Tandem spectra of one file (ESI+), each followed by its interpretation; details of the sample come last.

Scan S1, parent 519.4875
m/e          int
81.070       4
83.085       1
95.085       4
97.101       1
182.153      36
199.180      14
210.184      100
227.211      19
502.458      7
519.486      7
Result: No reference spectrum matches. No formula scored well. Retention time: 771 s.

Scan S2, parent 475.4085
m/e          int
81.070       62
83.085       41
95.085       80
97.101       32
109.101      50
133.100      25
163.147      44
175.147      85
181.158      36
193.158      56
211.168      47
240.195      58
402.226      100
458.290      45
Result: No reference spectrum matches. No formula scored well. Low-mass fragments fit 163.147 C12H19+, 133.100 C10H13+, 109.101 C8H13+, 97.101 C7H13+, 95.085 C7H11+, 83.085 C6H11+, 81.070 C6H9+. Retention time: 687 s.

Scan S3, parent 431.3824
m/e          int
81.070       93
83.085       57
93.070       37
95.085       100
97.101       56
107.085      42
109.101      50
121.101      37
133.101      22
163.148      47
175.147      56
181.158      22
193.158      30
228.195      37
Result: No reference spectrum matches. No formula scored well. Low-mass fragments fit 163.148 C12H19+, 133.101 C10H13+, 121.101 C9H13+, 109.101 C8H13+, 107.085 C8H11+, 97.101 C7H13+, 95.085 C7H11+, 93.070 C7H9+, 83.085 C6H11+, 81.070 C6H9+. Retention time: 682 s.

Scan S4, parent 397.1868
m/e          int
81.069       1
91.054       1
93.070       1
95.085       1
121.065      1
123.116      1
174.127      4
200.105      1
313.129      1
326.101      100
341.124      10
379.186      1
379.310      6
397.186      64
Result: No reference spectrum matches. No formula scored well. Retention time: 638 s.

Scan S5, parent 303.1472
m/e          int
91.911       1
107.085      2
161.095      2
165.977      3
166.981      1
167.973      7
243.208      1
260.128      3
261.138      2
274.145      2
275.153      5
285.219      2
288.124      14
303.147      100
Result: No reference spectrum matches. No formula scored well. Low-mass fragments fit 107.085 C8H11+. Retention time: 642 s.

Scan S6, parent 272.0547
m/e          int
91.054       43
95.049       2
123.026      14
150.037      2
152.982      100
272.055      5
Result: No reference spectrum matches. No formula scored well. Low-mass fragments fit 91.054 C7H7+. Often a marker: 91.054 (benzyl or tropylium); isomers are possible. Retention time: 664 s.

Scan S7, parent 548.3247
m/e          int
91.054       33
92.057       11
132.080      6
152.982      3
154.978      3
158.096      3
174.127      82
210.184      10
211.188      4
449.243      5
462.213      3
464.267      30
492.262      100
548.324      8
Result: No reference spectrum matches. No formula scored well. Low-mass fragments fit 174.127 C12H16N+, 132.080 C9H10N+, 91.054 C7H7+. Often a marker: 91.054 (benzyl or tropylium); isomers are possible. Retention time: 670 s.

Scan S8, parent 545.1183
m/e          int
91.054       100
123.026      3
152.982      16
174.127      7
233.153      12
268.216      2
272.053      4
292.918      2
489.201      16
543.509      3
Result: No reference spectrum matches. No formula scored well. Low-mass fragments fit 174.127 C12H16N+, 91.054 C7H7+. Often a marker: 91.054 (benzyl or tropylium); isomers are possible. Retention time: 673 s.

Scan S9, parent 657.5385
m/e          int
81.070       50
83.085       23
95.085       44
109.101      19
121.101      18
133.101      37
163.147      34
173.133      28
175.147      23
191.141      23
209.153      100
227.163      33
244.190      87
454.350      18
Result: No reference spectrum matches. No formula scored well. Low-mass fragments fit 163.147 C12H19+, 133.101 C10H13+, 121.101 C9H13+, 109.101 C8H13+, 95.085 C7H11+, 83.085 C6H11+, 81.070 C6H9+. Retention time: 743 s.

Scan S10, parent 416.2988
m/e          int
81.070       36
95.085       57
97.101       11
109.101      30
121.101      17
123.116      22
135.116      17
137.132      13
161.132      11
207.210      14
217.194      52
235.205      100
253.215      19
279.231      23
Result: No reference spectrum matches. No formula scored well. Low-mass fragments fit 161.132 C12H17+, 137.132 C10H17+, 135.116 C10H15+, 123.116 C9H15+, 121.101 C9H13+, 109.101 C8H13+, 97.101 C7H13+, 95.085 C7H11+, 81.070 C6H9+. Retention time: 658 s.

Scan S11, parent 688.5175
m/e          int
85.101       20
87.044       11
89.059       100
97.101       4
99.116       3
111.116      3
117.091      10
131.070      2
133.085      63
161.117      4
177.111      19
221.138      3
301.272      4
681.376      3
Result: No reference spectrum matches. No formula scored well. Low-mass fragments fit 133.085 C6H13O3+, 117.091 C6H13O2+, 89.059 C4H9O2+, 87.044 C4H7O2+, 85.101 C6H13+. Often a marker: 133.085 (polyethylene glycol unit), 89.059 (polyethylene glycol unit); isomers are possible. Retention time: 647 s.

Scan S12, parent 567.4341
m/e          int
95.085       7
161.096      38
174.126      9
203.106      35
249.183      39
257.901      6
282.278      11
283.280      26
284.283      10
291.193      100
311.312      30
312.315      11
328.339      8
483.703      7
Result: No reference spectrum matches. No formula scored well. Low-mass fragments fit 95.085 C7H11+. Retention time: 664 s.

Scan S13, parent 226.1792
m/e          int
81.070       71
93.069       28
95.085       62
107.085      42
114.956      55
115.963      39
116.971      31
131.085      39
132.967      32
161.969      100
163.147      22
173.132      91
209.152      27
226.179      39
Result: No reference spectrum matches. No formula scored well. Low-mass fragments fit 163.147 C12H19+, 107.085 C8H11+, 95.085 C7H11+, 93.069 C7H9+, 81.070 C6H9+. Retention time: 681 s.

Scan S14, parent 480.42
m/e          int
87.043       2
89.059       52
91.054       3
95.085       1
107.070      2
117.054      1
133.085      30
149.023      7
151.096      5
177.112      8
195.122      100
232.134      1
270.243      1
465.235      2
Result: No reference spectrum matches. No formula scored well. Low-mass fragments fit 151.096 C6H15O4+, 133.085 C6H13O3+, 89.059 C4H9O2+. Often a marker: 133.085 (polyethylene glycol unit), 89.059 (polyethylene glycol unit); isomers are possible. Retention time: 675 s.

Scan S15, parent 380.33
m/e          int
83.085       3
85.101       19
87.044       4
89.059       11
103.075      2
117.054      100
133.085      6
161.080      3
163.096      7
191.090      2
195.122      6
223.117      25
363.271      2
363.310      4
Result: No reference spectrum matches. No formula scored well. Low-mass fragments fit 163.096 C7H15O4+, 133.085 C6H13O3+, 117.054 C5H9O3+, 89.059 C4H9O2+, 85.101 C6H13+. Retention time: 638 s.

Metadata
Source given for the study: environmental samples
Instrument: Q Exactive
Study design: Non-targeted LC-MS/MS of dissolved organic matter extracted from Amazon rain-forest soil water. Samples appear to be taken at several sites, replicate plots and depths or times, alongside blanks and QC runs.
This injection: extract: solid phase extraction (PPL), methanol; method: C18 reverse phase, positive mode, Q Exactive; material: soil dissolved organic matter; setting: Amazon rain-forest soil
Data set: Soil DOM
Repository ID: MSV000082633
